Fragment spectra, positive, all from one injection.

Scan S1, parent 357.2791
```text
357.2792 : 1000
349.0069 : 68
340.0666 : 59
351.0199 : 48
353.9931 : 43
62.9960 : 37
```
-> The ion is C24H37O2+. A better scan would help confirm this. Elutes at 8.8 min.

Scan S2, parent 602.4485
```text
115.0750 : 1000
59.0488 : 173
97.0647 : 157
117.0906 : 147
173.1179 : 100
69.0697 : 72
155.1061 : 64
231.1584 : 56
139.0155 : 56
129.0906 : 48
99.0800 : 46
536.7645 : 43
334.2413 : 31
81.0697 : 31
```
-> Ion formula probably C29H64NO11+. Elutes at 9.0 min.
Chance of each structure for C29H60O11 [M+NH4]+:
- CC(O)COC(C)COC(C)COC(C)COC(C)COC(C)COC(C)COC(C)COC(C)COCCO (in silico) 6%
- CC(CO)OCC(C)OCC(C)OCC(C)OCC(C)OCC(C)OCC(C)OCC(C)OCC(C)OCCO (in silico) 5%
- CCOCC(O)COC(C)COC(C)COC(C)COC(C)COC(C)COC(C)COC(C)COC(C)CO 4%
- CC(O)COC(C)COC(C)COC(C)COC(C)COC(C)COC(C)COC(C)COC(C)COC(C)O (in silico) 3%
- something else 82%

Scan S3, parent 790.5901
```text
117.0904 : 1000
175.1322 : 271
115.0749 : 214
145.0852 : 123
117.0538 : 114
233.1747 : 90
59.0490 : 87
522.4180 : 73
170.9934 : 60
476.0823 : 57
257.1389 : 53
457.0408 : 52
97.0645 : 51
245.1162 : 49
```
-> Tentatively CC(O)COC(C)COC(C)COC(C)COC(C)COC(C)COC(C)COC(C)COC(C)COC(C)COC(C)COC(C)COC(C)CO (C39H80O14, [M+NH4]+). Elutes at 9.3 min.
Chance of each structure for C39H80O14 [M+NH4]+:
- CC(O)COC(C)COC(C)COC(C)COC(C)COC(C)COC(C)COC(C)COC(C)COC(C)COC(C)COC(C)COC(C)CO 70%
- something else 30%

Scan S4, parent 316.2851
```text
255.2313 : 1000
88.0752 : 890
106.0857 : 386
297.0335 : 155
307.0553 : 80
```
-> [M+H]+ of C18H37NO3; probably N,N-bis(2-hydroxyethyl)tetradecanamide, CCCCCCCCCCCCCC(=O)N(CCO)CCO or a near isomer. Elutes at 9.5 min.
Chance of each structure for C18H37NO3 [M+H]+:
- N,N-bis(2-hydroxyethyl)tetradecanamide, CCCCCCCCCCCCCC(=O)N(CCO)CCO 71%
- something else 29%

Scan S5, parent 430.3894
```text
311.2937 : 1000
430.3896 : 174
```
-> Ion formula probably C25H52NO4+. A better scan would help confirm this. Elutes at 9.6 min.

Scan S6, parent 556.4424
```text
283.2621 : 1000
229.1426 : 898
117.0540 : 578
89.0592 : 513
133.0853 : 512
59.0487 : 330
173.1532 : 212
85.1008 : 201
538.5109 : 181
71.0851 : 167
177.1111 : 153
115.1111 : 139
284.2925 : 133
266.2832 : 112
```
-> Ion C28H62NO9+, likely [M+NH4]+ of C28H58O9; structure open. Elutes at 9.8 min.
Chance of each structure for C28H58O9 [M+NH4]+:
- Octaethylene glycol monododecyl ether, CCCCCCCCCCCCOCCOCCOCCOCCOCCOCCOCCOCCO 47%
- something else 53%

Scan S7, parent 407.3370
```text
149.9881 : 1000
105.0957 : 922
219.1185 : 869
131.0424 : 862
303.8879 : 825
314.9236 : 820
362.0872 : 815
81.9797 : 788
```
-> Ion formula probably C22H47O6+. A better scan would help confirm this. Elutes at 10.1 min.

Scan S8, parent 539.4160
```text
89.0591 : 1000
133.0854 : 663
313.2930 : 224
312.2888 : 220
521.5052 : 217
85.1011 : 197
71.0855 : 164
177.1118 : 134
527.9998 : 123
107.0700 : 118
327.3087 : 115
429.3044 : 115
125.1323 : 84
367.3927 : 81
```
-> Ion C28H59O9+, likely [M+H]+ of C28H58O9; structure open. A better scan would help confirm this. Elutes at 10.1 min.
Chance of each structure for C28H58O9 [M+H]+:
- Octaethylene glycol monododecyl ether, CCCCCCCCCCCCOCCOCCOCCOCCOCCOCCOCCOCCO 39%
- CCCCCCCOCCOCCOCCOCCOCCOCCOCCOCCOCCCCC 5%
- CCCCCCOCCOCCOCCOCCOCCOCCOCCOCCOCCCCCC 3%
- something else 53%

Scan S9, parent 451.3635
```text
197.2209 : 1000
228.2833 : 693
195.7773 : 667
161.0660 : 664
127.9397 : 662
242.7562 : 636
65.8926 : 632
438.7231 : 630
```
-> The ion is C24H51O7+. A better scan would help confirm this. Elutes at 10.1 min.

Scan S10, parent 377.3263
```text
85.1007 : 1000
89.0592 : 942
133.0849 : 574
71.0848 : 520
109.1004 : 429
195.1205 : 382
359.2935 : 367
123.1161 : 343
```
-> Ion C21H45O5+, likely [M+H]+ of C21H44O5; structure open. Elutes at 10.4 min.
Chance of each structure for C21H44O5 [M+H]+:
- 2-[2-[2-(2-tridecoxyethoxy)ethoxy]ethoxy]ethanol, CCCCCCCCCCCCCOCCOCCOCCOCCO 32%
- something else 68%

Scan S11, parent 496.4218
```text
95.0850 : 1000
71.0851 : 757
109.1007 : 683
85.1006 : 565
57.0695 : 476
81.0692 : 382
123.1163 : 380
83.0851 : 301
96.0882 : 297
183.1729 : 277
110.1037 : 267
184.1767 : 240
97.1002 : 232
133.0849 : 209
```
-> Tentatively 3,6,9,12,15,18-Hexaoxadotriacontan-1-ol, CCCCCCCCCCCCCCOCCOCCOCCOCCOCCOCCO or a related isomer (C26H54O7, [M+NH4]+). A better scan would help confirm this. Elutes at 10.6 min.
Chance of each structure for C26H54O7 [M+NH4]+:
- 3,6,9,12,15,18-Hexaoxadotriacontan-1-ol, CCCCCCCCCCCCCCOCCOCCOCCOCCOCCOCCO 54%
- something else 46%

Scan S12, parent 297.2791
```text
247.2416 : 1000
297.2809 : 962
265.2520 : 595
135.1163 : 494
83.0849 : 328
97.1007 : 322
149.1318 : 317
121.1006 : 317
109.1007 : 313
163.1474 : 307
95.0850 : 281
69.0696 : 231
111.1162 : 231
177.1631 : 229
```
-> Precursor loses CH4O to 265.2520. Ion C19H37O2+, likely [M+H]+ of C19H36O2; structure open. Elutes at 10.6 min.

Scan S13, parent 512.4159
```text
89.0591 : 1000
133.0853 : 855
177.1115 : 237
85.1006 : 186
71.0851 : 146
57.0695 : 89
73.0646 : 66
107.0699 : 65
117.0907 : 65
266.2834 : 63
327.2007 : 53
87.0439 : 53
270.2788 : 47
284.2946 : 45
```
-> Tentatively Dodecylheptaglycol, CCCCCCCCCCCCOCCOCCOCCOCCOCCOCCOCCO or a related isomer (C26H54O8, [M+NH4]+). Elutes at 10.7 min.
Chance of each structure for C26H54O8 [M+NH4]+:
- Dodecylheptaglycol, CCCCCCCCCCCCOCCOCCOCCOCCOCCOCCOCCO 68%
- something else 32%

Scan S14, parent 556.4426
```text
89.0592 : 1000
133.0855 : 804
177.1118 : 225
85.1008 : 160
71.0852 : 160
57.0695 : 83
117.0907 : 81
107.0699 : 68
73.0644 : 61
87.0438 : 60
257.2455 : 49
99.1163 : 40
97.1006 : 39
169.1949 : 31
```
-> Tentatively Octaethylene glycol monododecyl ether, CCCCCCCCCCCCOCCOCCOCCOCCOCCOCCOCCOCCO or a related isomer (C28H58O9, [M+NH4]+). Elutes at 10.8 min.
Chance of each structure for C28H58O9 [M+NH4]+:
- Octaethylene glycol monododecyl ether, CCCCCCCCCCCCOCCOCCOCCOCCOCCOCCOCCOCCO 56%
- something else 44%

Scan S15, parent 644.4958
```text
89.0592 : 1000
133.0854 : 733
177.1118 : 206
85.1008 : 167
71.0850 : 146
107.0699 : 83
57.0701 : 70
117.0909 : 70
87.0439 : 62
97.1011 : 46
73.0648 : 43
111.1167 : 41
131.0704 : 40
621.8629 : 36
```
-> Tentatively CCCCCCCCCCCCOCCOCCOCCOCCOCCOCCOCCOCCOCCOCCO or a related isomer (C32H66O11, [M+NH4]+). Elutes at 10.8 min.
Chance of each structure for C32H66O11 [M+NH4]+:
- CCCCCCCCCCCCOCCOCCOCCOCCOCCOCCOCCOCCOCCOCCO 52%
- something else 48%

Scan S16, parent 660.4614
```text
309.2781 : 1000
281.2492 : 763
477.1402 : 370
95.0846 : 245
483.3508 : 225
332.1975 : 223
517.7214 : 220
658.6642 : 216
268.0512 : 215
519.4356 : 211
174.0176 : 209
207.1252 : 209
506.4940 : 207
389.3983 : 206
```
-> Ion C35H67NO8P+, likely [M+H]+ of C35H66NO8P; structure open. Elutes at 10.9 min.

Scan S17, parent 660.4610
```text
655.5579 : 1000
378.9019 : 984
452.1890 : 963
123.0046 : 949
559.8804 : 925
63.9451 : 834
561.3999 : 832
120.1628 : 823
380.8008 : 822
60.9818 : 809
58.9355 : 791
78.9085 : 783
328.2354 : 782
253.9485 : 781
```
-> Ion formula probably C35H67NO8P+. Much of the strong signal is not assigned to this ion. Elutes at 10.9 min.

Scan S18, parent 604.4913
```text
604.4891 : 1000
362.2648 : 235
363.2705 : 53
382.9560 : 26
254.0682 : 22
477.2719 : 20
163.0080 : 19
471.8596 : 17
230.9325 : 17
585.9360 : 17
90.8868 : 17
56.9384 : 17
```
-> Ion C35H67NNaO5+, likely [M+Na]+ of C35H67NO5; structure open. A better scan would help confirm this. Elutes at 11.1 min.
Chance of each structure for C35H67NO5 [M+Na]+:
- 2-(9-pentadecanoyloxyoctadecanoylamino)acetic acid, CCCCCCCCCCCCCCC(=O)OC(CCCCCCCCC)CCCCCCCC(=O)NCC(=O)O 17%
- CCCCCCCCCCCCCCCC(CC(=O)NCC(=O)O)OC(=O)CCCCCCCCCCCC(C)C (in silico) 3%
- COC(=O)CNC(=O)CC(CCCCCCCCCCCC(C)C)OC(=O)CCCCCCCCCCCC(C)C (in silico) 3%
- something else 77%

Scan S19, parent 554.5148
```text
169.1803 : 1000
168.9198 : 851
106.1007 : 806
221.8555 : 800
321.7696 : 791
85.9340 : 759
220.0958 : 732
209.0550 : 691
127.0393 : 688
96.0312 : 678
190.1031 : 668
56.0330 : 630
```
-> Ion formula probably C34H68NO4+. Elutes at 11.2 min.

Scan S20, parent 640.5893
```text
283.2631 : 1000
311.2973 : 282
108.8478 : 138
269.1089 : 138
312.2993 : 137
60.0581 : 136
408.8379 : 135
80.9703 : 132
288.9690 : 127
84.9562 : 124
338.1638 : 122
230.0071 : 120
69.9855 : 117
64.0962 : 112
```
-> Ion formula probably C39H78NO5+. Elutes at 11.3 min.

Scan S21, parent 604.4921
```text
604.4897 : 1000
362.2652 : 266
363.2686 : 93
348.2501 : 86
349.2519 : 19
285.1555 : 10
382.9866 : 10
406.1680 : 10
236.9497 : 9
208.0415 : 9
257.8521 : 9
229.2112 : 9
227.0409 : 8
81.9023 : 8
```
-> Ion C35H67NNaO5+, likely [M+Na]+ of C35H67NO5; structure open. A better scan would help confirm this. Elutes at 11.4 min.

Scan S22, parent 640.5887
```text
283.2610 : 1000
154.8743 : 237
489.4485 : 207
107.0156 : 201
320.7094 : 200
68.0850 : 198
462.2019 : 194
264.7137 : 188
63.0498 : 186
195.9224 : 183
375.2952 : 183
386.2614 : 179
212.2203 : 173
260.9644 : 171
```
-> The ion is C39H78NO5+. Elutes at 11.5 min.

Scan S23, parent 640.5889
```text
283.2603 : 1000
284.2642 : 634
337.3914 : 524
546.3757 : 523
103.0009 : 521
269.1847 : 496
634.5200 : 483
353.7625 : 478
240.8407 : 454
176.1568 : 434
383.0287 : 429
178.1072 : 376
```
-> Ion formula probably C39H78NO5+. Elutes at 11.6 min.

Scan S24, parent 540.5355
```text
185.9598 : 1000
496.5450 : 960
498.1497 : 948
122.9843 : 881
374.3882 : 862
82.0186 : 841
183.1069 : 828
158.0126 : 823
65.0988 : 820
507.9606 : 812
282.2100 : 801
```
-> Ion formula probably C34H70NO3+. Elutes at 11.6 min.

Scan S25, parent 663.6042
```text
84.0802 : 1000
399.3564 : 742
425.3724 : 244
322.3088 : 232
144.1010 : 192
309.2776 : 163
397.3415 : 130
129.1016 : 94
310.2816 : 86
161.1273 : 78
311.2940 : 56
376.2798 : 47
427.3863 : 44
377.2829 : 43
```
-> Ion formula probably C41H79N2O4+. Elutes at 11.6 min.

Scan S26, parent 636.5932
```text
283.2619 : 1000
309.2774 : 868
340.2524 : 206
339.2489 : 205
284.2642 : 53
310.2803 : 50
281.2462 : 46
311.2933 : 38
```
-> Ion C40H78NO4+, likely [M]+ of C40H78NO4; structure open. Elutes at 11.6 min.
Chance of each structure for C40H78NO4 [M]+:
- CCCCCCCCC=CCCCCCCCC(=O)OCC[N+](C)(C)CCOC(=O)CCCCCCCCCCCCCCC (in silico) 21%
- something else 79%

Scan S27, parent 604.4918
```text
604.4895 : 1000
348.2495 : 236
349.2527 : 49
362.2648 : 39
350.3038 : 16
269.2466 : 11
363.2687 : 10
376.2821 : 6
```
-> Ion C35H67NNaO5+, likely [M+Na]+ of C35H67NO5; structure open. A better scan would help confirm this. Elutes at 11.7 min.
Chance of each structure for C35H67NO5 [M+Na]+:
- 2-(9-pentadecanoyloxyoctadecanoylamino)acetic acid, CCCCCCCCCCCCCCC(=O)OC(CCCCCCCCC)CCCCCCCC(=O)NCC(=O)O 15%
- CCCCCCCCCCCCCCCC(CC(=O)NCC(=O)O)OC(=O)CCCCCCCCCCCC(C)C (in silico) 3%
- something else 82%

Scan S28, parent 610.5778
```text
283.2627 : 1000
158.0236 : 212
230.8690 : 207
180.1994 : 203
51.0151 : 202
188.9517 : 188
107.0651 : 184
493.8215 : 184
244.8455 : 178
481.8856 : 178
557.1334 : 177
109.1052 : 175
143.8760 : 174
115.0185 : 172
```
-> Ion C38H76NO4+, likely [M]+ of C38H76NO4; structure open. Elutes at 11.8 min.

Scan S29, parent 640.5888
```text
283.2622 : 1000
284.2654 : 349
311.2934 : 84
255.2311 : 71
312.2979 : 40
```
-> Ion formula probably C39H78NO5+. Elutes at 11.8 min.

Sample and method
Source given for the study: environmental samples
Acquired on: LTQ Orbitrap Elite
Material: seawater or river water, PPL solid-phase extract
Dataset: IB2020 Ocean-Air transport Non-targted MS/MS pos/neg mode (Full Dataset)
